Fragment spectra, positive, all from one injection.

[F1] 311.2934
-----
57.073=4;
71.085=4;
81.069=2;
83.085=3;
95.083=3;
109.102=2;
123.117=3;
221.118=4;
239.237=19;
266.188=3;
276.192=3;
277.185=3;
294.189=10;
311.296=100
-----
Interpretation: Tentative composition C20H39O2+. A better scan would help confirm this. RT 239 s.

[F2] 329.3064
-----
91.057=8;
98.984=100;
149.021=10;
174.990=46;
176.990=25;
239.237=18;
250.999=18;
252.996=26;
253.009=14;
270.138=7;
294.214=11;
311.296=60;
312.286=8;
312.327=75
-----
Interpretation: Ion C20H41O3+, likely [M+H]+ of C20H40O3; structure open. RT 239 s.

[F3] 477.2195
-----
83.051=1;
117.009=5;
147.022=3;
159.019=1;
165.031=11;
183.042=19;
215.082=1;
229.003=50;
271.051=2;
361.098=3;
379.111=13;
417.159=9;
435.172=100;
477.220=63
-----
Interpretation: Tentative composition C22H39O7P2+. Likely class: Benzene and substituted derivatives. RT 240 s.
Fragment ions: 477.220 precursor; 435.172 C19H33O7P2+ loss of C3H6; 417.159 C19H31O6P2+ loss of C3H8O; 229.003 C5H11O6P2+; 165.031 C5H10O4P+

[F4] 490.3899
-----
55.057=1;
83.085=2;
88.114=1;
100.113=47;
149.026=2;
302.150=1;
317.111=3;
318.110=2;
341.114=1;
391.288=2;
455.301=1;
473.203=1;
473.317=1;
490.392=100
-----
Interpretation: Ion C30H52NO4+, likely [M+H]+ of C30H51NO4; structure open. Likely class: Steroids and steroid derivatives. A better scan would help confirm this. RT 240 s.
Fragment ions: 490.392 precursor; 100.113 C6H14N+; 83.085 C6H11+

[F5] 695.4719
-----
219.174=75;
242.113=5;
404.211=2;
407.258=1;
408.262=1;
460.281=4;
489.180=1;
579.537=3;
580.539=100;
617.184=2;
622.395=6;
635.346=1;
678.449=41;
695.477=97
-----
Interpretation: Tentative composition C40H63N4O6+. RT 245 s.
Fragment ions: 695.477 precursor; 678.449 C40H60N3O6+ loss of NH3; 460.281 C25H38N3O5+; 242.113 C10H16N3O4+; 219.174 C15H23O+

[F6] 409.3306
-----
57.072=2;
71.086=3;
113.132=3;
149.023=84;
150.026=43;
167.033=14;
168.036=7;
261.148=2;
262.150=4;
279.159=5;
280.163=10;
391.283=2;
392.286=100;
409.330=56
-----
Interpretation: Tentative composition C23H46NaO4+. This ion alone may not settle the call. RT 248 s.

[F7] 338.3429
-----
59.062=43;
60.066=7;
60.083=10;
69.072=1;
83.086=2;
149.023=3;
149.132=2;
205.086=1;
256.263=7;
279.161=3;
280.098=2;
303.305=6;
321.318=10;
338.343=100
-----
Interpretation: Ion formula C22H44NO+; adduct and structure open. RT 249 s.

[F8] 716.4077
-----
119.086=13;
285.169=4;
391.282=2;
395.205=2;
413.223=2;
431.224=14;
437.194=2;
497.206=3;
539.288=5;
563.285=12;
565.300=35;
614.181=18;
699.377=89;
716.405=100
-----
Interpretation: Losses from the precursor: NH3 to 699.377. Low-mass fragments fit 119.086 C9H11+. RT 253 s.

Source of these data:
Sample origin: Mus musculus
Study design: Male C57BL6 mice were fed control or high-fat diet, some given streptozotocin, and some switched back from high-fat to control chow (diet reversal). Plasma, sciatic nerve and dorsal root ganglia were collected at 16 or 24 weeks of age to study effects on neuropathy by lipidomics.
Material: plasma
Time: 24 weeks of age
Strain: C57BL/6
Treatment: control diet
Project: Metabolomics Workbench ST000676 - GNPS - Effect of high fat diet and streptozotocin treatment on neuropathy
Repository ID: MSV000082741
